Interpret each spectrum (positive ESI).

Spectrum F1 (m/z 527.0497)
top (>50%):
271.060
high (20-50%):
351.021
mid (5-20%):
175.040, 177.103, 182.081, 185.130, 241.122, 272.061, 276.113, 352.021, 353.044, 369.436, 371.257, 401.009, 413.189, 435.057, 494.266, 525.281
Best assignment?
Ion formula probably C21H19O14S+. Observed at 3.6 min.

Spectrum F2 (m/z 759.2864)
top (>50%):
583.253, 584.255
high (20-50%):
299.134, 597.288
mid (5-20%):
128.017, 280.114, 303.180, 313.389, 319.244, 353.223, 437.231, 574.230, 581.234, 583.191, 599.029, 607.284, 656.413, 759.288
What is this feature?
Candidate ion formulas, none certain: C42H44N2NaO10+ (score 0.21, explains 83%). Neutral losses: C6H8O6 to 583.253. Observed at 5.1 min.

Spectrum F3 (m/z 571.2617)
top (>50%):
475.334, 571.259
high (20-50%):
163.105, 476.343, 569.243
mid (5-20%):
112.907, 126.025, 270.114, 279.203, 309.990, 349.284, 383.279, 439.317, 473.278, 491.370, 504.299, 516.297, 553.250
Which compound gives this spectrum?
Neutral losses: H2O to 553.250. Observed at 5.3 min.

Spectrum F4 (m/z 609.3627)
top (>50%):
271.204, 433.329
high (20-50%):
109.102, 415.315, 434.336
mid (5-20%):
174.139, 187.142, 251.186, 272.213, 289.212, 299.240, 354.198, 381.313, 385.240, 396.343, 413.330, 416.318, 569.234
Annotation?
Ion formula probably C33H53O10+. The call may need more than this one scan. Observed at 5.6 min.

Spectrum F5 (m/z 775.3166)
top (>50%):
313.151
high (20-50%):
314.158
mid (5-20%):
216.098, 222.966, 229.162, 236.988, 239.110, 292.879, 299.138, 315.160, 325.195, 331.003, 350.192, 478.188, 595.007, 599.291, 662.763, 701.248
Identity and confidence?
Ion formula probably C40H47N4O12+. Class: Tetrapyrroles and derivatives. Observed at 5.9 min.
Peak assignments: 216.098 C8H14N3O4+; 236.988 C6H5O10+; 299.138 C17H19N2O3+; 331.003 C10H7N2O11+; 478.188 C27H28NO7+; 701.248 C36H37N4O11+

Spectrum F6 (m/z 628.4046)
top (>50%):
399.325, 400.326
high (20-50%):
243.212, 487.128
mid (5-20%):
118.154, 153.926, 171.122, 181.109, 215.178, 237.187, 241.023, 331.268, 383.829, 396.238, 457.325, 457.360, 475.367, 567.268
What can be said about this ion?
Ion formula probably C33H58NO10+. Another ion of the same compound would help confirm this. Observed at 6.4 min.

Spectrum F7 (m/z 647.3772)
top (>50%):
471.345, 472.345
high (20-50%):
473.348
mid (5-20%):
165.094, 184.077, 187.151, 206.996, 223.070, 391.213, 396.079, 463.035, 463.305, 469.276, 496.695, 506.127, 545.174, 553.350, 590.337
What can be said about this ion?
Ion formula probably C34H56NaO10+. Some main peaks are unassigned, so the spectrum may be mixed. Observed at 6.7 min.

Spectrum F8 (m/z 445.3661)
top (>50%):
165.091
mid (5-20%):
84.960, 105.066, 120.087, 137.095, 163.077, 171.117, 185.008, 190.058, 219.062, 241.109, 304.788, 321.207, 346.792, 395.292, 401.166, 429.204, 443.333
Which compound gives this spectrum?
Ion formula probably C29H49O3+. Observed at 6.9 min.
Peak assignments: 165.091 C10H13O2+; 171.117 C13H15+

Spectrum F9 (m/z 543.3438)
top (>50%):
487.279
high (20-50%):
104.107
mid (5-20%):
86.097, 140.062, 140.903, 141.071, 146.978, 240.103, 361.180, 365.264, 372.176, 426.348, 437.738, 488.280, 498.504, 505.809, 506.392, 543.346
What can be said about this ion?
Fragments with one fitting formula: 141.071 C11H9+, 104.107 C5H14NO+, 86.097 C5H12N+. Observed at 7.5 min.

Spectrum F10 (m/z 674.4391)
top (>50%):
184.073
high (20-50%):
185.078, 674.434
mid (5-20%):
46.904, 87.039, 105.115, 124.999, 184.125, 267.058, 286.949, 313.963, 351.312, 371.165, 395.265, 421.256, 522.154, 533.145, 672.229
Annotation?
Ion formula probably C35H65NO9P+. Class: Glycerophospholipids. Observed at 7.5 min.
Peak assignments: 184.073 C5H15NO4P+; 421.256 C24H37O6+; 674.434 C35H65NO9P+ precursor

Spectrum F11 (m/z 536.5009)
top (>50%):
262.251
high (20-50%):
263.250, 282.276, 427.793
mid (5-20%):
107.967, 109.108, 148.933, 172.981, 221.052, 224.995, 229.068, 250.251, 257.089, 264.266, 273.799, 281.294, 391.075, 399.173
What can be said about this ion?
Ion formula C34H66NO3+; adduct and structure open. This scan alone may not settle the call. Some main peaks are unassigned, so the spectrum may be mixed. Observed at 11.5 min.

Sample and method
Organism or sample type: Mus musculus
Instrument: maXis
Preparation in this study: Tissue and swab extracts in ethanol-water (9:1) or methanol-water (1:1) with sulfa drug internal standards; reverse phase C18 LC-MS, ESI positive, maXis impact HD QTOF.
Genotype: germ free
Method: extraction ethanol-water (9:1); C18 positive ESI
Health: healthy
Extract: ethanol-water (9:1)
Sex: female
Study: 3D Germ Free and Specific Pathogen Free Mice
Tags: mouse
Accession: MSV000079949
